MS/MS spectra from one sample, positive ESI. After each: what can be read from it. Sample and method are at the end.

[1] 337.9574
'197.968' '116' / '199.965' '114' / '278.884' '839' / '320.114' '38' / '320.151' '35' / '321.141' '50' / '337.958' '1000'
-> Precursor loses C3H9N to 278.884. Candidate ion formulas, none certain: C14H10BrClNO2+ 0.58. If right, neutral C14H9BrClNO2, [M+H]+. Eluted at 212 s.

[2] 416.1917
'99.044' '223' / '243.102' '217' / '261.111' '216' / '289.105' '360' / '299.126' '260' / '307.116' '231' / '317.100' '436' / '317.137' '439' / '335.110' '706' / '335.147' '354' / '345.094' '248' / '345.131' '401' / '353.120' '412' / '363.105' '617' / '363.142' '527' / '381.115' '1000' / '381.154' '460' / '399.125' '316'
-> Tentative composition C19H30NO9+. Another ion of the same compound would help confirm this. Eluted at 225 s.

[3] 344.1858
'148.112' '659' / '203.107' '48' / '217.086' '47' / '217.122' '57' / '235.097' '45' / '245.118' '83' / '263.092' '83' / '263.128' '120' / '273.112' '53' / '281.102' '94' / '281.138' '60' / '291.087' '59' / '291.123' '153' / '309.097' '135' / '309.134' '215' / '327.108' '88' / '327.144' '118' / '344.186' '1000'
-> Tentative composition C20H26NO4+. Eluted at 242 s.

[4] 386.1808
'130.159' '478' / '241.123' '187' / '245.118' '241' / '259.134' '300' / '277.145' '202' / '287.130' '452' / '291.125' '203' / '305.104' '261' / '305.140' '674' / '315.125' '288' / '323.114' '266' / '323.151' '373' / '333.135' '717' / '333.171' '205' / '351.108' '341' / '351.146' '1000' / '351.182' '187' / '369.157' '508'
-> Composition C18H28NO8+; not identified further. A better scan would help confirm this. Eluted at 269 s.

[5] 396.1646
'202.180' '318' / '227.107' '180' (C15H15O2+ (loss of C4H11NO6)) / '269.117' '233' (C17H17O3+ (loss of C2H9NO5)) / '287.128' '284' (C17H19O4+ (loss of C2H7NO4)) / '297.112' '250' (C18H17O4+ (loss of CH9NO4)) / '297.149' '255' / '315.123' '528' (C18H19O5+ (loss of CH7NO3)) / '315.159' '409' / '325.144' '196' / '333.133' '460' (C18H21O6+ (loss of CH5NO2)) / '333.170' '220' / '343.117' '385' (C19H19O6+ (loss of 2 H2O + NH3)) / '343.155' '530' / '361.128' '1000' (C19H21O7+ (loss of H2O + NH3)) / '361.166' '783' / '379.139' '896' (C19H23O8+ (loss of NH3)) / '379.177' '492' / '396.167' '211' (C19H26NO8+ precursor)
-> C19H26NO8+; most likely C19H22O8 as [M+NH4]+. No structure assigned. Eluted at 290 s.

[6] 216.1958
'104.071' '152' (C4H10NO2+ (loss of C8H16)) / '156.110' '23' / '156.175' '214' (C10H22N+ (loss of C2H4O2)) / '216.196' '1000' (C12H26NO2+ precursor)
-> C12H26NO2+; most likely C12H25NO2 as [M+H]+. No structure assigned. Eluted at 291 s.

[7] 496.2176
'104.071' '43' / '142.159' '172' / '216.196' '1000' (C12H26NO2+) / '217.200' '37' / '351.159' '58' (C22H23O4+ (loss of C2H11NO6)) / '369.170' '60' (C22H25O5+ (loss of C2H9NO5)) / '379.151' '41' / '383.148' '40' / '397.161' '86' / '397.203' '41' / '401.163' '40' / '415.176' '101' (C23H27O7+ (loss of CH7NO3)) / '425.151' '53' / '433.190' '59' / '443.167' '106' / '443.215' '37' / '461.179' '134' (C24H29O9+ (loss of H2O + NH3)) / '479.195' '86'
-> Tentative composition C24H34NO10+. Eluted at 325 s.

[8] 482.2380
'109.065' '355' (C7H9O+) / '309.148' '349' / '355.153' '334' (C21H23O5+ (loss of C3H13NO4)) / '365.175' '360' (C23H25O4+ (loss of CH11NO5)) / '369.173' '335' / '383.147' '387' / '383.186' '613' (C23H27O5+ (loss of CH9NO4)) / '387.139' '364' / '401.158' '614' / '401.197' '630' (C23H29O6+ (loss of CH7NO3)) / '411.183' '482' / '419.166' '525' / '429.150' '619' / '429.200' '861' (C20H31NO9+•) / '447.152' '1000' / '447.217' '778' / '465.163' '561' / '465.216' '411'
-> Composition C24H36NO9+; not identified further. A better scan would help confirm this. Eluted at 348 s.

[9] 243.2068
'81.069' '44' / '83.084' '33' / '95.084' '40' / '107.084' '38' / '121.100' '37' / '163.148' '88' (C12H19+ (loss of CH8N2O2)) / '180.175' '199' (C12H22N+ (loss of CH5NO2)) / '181.159' '32' / '198.185' '38' / '208.170' '100' (C13H22NO+ (loss of H2O + NH3)) / '226.180' '1000' (C13H24NO2+ (loss of NH3)) / '243.207' '293' (C13H27N2O2+ precursor)
-> C13H27N2O2+; most likely C13H26N2O2 as [M+H]+. No structure assigned. Eluted at 362 s.
Ranked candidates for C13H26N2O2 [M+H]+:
  tridecanediamide, NC(=O)CCCCCCCCCCCC(N)=O 39%
  other 61%

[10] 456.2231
'95.086' '312' (C7H11+) / '149.096' '311' (C10H13O+) / '187.112' '319' (C13H15O+) / '255.138' '336' / '357.169' '475' / '357.208' '312' / '361.165' '564' (C20H25O6+ (loss of C2H9NO3)) / '375.180' '702' (C21H27O6+ (loss of CH7NO3)) / '379.176' '412' (C20H27O7+ (loss of C2H7NO2)) / '385.158' '315' / '385.204' '349' / '389.159' '336' (C21H25O7+ (loss of CH9NO2)) / '393.192' '501' (C21H29O7+ (loss of CH5NO2)) / '403.170' '718' / '403.223' '508' / '407.169' '392' (C21H27O8+ (loss of CH7NO)) / '421.184' '1000' / '439.199' '644'
-> C22H34NO9+; most likely C22H30O9 as [M+NH4]+. No structure assigned. Eluted at 410 s.

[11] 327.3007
'95.086' '39' (C7H11+) / '109.101' '76' (C8H13+) / '119.086' '45' (C9H11+) / '121.101' '42' (C9H13+) / '126.128' '245' (C8H16N+) / '127.112' '148' (C8H15O+) / '133.101' '39' (C10H13+ (loss of C9H26N2O2)) / '142.159' '333' (C9H20N+ (loss of C10H19NO2)) / '144.138' '106' (C8H18NO+ (loss of C11H21NO)) / '168.138' '89' (C10H18NO+ (loss of C9H21NO)) / '186.149' '261' (C10H20NO2+ (loss of C9H19N)) / '229.068' '36' / '274.153' '39' / '291.162' '38' / '292.163' '78' / '310.137' '47' / '310.172' '85' / '327.301' '1000' (C19H39N2O2+ precursor)
-> Tentative composition C19H39N2O2+. Eluted at 415 s.

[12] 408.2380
'107.086' '157' (C8H11+) / '281.154' '200' (C19H21O2+ (loss of C3H13NO4)) / '283.169' '161' (C19H23O2+ (loss of C3H11NO4)) / '285.149' '195' / '299.164' '267' (C19H23O3+ (loss of C3H11NO3)) / '309.148' '233' (C20H21O3+ (loss of C2H13NO3)) / '313.143' '244' (C19H21O4+ (loss of C3H13NO2)) / '327.159' '442' (C20H23O4+ (loss of C2H11NO2)) / '327.196' '292' (C21H27O3+ (loss of CH7NO3)) / '331.154' '214' (C19H23O5+ (loss of C3H11NO)) / '345.169' '578' (C20H25O5+ (loss of C2H9NO)) / '345.207' '201' (C21H29O4+ (loss of CH5NO2)) / '355.154' '430' / '355.191' '326' (C22H27O4+ (loss of 2 H2O + NH3)) / '373.164' '895' / '373.201' '536' (C22H29O5+ (loss of H2O + NH3)) / '391.175' '1000' / '391.214' '304'
-> C22H34NO6+; most likely C22H30O6 as [M+NH4]+. No structure assigned. Eluted at 427 s.

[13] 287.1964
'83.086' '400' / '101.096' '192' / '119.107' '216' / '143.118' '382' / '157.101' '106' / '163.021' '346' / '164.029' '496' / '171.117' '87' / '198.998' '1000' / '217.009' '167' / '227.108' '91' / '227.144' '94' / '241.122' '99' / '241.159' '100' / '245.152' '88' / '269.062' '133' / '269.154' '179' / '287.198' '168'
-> Tentative composition C14H27N2O4+. A better scan would help confirm this. Eluted at 435 s.

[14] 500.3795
'95.086' '32' / '97.065' '31' / '99.081' '51' (C6H11O+) / '101.096' '42' (C6H13O+) / '115.075' '117' (C6H11O2+) / '117.091' '1000' (C6H13O2+) / '121.101' '31' / '175.133' '487' (C9H19O3+) / '233.175' '162' (C12H25O4+) / '251.186' '34' / '291.218' '35' / '311.258' '88' / '447.205' '32' / '483.352' '86' (C24H51O9+ (loss of NH3))
-> [M+NH4]+ of C24H50O9, probably PPG (8), CC(O)COC(C)COC(C)COC(C)COC(C)COC(C)COC(C)COC(C)CO. Eluted at 450 s.
Ranked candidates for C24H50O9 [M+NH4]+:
  PPG (8), CC(O)COC(C)COC(C)COC(C)COC(C)COC(C)COC(C)COC(C)CO 75%
  OCCCOCCCOCCCOCCCOCCCOCCCOCCCOCCCO 5%
  CC(O)COC(C)COC(C)COC(C)COCC(C)OCC(C)OCC(C)OCC(C)O 4%
  other 16%

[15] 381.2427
'95.049' '180' (C6H7O+) / '105.070' '110' (C8H9+) / '119.086' '97' (C9H11+) / '123.081' '102' (C8H11O+) / '133.101' '98' (C10H13+) / '145.101' '175' (C11H13+) / '147.081' '129' (C10H11O+) / '151.075' '146' (C9H11O2+) / '157.101' '103' (C12H13+) / '159.117' '102' (C12H15+) / '161.096' '143' (C11H13O+) / '165.091' '107' (C10H13O2+) / '173.096' '263' (C12H13O+) / '201.127' '103' (C14H17O+ (loss of C11H16O2)) / '300.166' '103' / '346.173' '299' / '364.184' '228' / '381.243' '1000' (C25H33O3+ precursor)
-> Composition C25H33O3+; not identified further. Eluted at 456 s.

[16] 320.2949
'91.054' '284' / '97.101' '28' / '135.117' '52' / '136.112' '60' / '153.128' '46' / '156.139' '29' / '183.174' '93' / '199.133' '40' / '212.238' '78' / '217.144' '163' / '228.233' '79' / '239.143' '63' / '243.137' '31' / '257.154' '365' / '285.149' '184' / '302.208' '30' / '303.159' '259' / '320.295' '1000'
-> Small ions: 156.139 C9H18NO+, 153.128 C10H17O+, 136.112 C9H14N+, 135.117 C10H15+, 97.101 C7H13+, 91.054 C7H7+. Eluted at 474 s.

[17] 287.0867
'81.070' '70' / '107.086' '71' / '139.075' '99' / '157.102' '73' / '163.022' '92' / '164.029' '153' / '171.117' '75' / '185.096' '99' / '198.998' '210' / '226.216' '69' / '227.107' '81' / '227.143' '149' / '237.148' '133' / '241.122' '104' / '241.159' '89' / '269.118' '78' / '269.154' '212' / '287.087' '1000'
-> Small ions: 171.117 C13H15+, 157.102 C12H13+, 107.086 C8H11+, 81.070 C6H9+. Eluted at 475 s.

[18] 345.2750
'81.070' '35' / '95.086' '43' (C7H11+) / '119.086' '41' (C9H11+) / '135.081' '79' (C9H11O+) / '157.101' '36' / '165.092' '42' (C10H13O2+ (loss of C8H24N2O2)) / '166.095' '57' / '207.101' '32' / '208.105' '80' / '226.217' '1000' (C14H28NO+ (loss of C4H9NO3)) / '234.112' '41' / '239.143' '34' / '281.154' '41' / '285.149' '39' / '299.164' '45' / '327.159' '117' / '327.197' '35' / '345.272' '96' (C18H37N2O4+ precursor)
-> C18H37N2O4+; most likely C18H36N2O4 as [M+H]+. No structure assigned. Eluted at 485 s.
Ranked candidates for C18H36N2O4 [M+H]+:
  CCCCCCCCCCCC(=O)NCCN(CCO)CC(=O)O 35%
  other 65%

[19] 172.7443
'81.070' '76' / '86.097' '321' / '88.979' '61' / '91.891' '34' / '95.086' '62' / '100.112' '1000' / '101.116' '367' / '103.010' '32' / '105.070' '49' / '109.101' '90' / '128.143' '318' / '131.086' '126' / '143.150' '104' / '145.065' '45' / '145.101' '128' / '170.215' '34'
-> Unassigned. Eluted at 490 s.

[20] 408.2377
'95.049' '366' (C6H7O+) / '95.086' '276' (C7H11+) / '105.070' '252' (C8H9+) / '119.086' '292' (C9H11+) / '137.097' '296' (C9H13O+) / '145.101' '314' (C11H13+) / '157.101' '260' (C12H13+) / '299.164' '286' (C19H23O3+ (loss of C3H11NO3)) / '313.180' '305' (C20H25O3+ (loss of C2H9NO3)) / '327.195' '474' (C21H27O3+ (loss of CH7NO3)) / '331.192' '256' (C20H27O4+ (loss of C2H7NO2)) / '345.175' '411' / '345.206' '476' (C21H29O4+ (loss of CH5NO2)) / '355.190' '581' (C22H27O4+ (loss of 2 H2O + NH3)) / '373.157' '456' / '373.203' '1000' / '391.168' '421' / '391.217' '613'
-> C22H34NO6+; most likely C22H30O6 as [M+NH4]+. No structure assigned. Eluted at 490 s.

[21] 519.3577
'91.054' '44' (C7H7+) / '93.070' '58' (C7H9+) / '107.086' '61' (C8H11+) / '109.101' '55' (C8H13+) / '119.086' '45' (C9H11+) / '123.081' '60' (C8H11O+) / '135.081' '77' (C9H11O+) / '149.096' '57' (C10H13O+) / '169.101' '46' (C13H13+) / '173.096' '44' (C12H13O+) / '213.093' '43' / '214.159' '190' (C15H20N+) / '217.122' '48' (C14H17O2+) / '229.182' '134' (C16H23N+•) / '256.205' '84' / '324.268' '56' (C23H34N+ (loss of C10H13NO3)) / '475.369' '1000' (C32H47N2O+ (loss of CO2)) / '519.358' '630' (C33H47N2O3+ precursor)
-> Tentative composition C33H47N2O3+. A better scan would help confirm this. Eluted at 492 s.

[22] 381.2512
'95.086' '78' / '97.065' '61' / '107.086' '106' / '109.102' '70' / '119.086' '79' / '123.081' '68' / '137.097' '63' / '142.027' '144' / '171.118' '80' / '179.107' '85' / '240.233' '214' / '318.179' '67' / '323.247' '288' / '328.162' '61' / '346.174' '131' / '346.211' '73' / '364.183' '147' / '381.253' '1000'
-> Precursor loses C2H8NO4P to 240.233. Small ions: 171.118 C13H15+, 123.081 C8H11O+, 119.086 C9H11+, 109.102 C8H13+, 107.086 C8H11+, 97.065 C6H9O+, 95.086 C7H11+. Eluted at 496 s.

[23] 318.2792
'81.070' '45' (C6H9+) / '85.065' '51' (C5H9O+) / '91.054' '402' (C7H7+) / '95.086' '79' (C7H11+) / '109.065' '61' (C7H9O+) / '109.101' '86' (C8H13+) / '127.112' '104' (C8H15O+ (loss of C13H21N)) / '169.122' '42' / '183.175' '1000' (C12H23O+ (loss of C9H13N)) / '219.139' '48' / '226.217' '85' (C14H28NO+ (loss of C7H8)) / '237.149' '187' / '255.139' '89' / '265.181' '59' / '283.136' '58' / '283.193' '90' / '301.143' '97' / '318.278' '981' (C21H36NO+ precursor)
-> C21H36NO+; most likely C21H36NO as [M]+. No structure assigned. Likely class: Benzene and substituted derivatives. Eluted at 497 s.
Ranked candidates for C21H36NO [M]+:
  CCCCCCCC(=O)CCCC[N+](C)(C)Cc1ccccc1 (in silico) 19%
  other 81%

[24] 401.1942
'95.049' '50' (C6H7O+) / '95.086' '49' (C7H11+) / '107.086' '58' (C8H11+) / '121.101' '56' (C9H13+) / '131.086' '56' (C10H11+) / '133.102' '50' (C10H13+) / '135.080' '139' (C9H11O+) / '145.101' '55' (C11H13+) / '157.102' '49' (C12H13+) / '159.117' '68' (C12H15+) / '173.096' '46' (C12H13O+) / '211.111' '47' (C15H15O+ (loss of C6H15NaO5)) / '337.216' '52' / '365.214' '54' / '369.170' '53' / '383.185' '71' / '383.226' '53' / '401.195' '1000' (C21H30NaO6+ precursor)
-> Tentative composition C21H30NaO6+. Eluted at 511 s.

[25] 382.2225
'101.060' '1000' (C5H9O2+) / '107.085' '161' (C8H11+) / '109.101' '146' (C8H13+) / '119.086' '212' (C9H11+) / '129.070' '148' (C10H9+) / '171.117' '142' (C13H15+) / '269.154' '160' (C18H21O2+ (loss of C2H11NO4)) / '283.169' '145' (C19H23O2+ (loss of CH9NO4)) / '287.164' '260' (C18H23O3+ (loss of C2H9NO3)) / '301.144' '163' (C18H21O4+ (loss of C2H11NO2)) / '301.180' '387' (C19H25O3+ (loss of CH7NO3)) / '305.175' '193' (C18H25O4+ (loss of C2H7NO2)) / '315.159' '151' (C19H23O4+ (loss of CH9NO2)) / '319.190' '538' (C19H27O4+ (loss of CH5NO2)) / '329.174' '265' (C20H25O4+ (loss of 2 H2O + NH3)) / '333.170' '315' (C19H25O5+ (loss of CH7NO)) / '347.185' '715' (C20H27O5+ (loss of H2O + NH3)) / '365.198' '651'
-> C20H32NO6+; most likely C20H28O6 as [M+NH4]+. No structure assigned. A better scan would help confirm this. Eluted at 514 s.

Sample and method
Source given for the study: Ocean Environmental Samples
Acquired on: Q Exactive
Study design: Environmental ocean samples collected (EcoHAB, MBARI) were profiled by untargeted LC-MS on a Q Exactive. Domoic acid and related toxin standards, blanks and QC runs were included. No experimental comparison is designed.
Method: Q Exactive
Project: 220420 EcoHABMBARI0421 EnvMetabOrbi
Keywords: Ocean
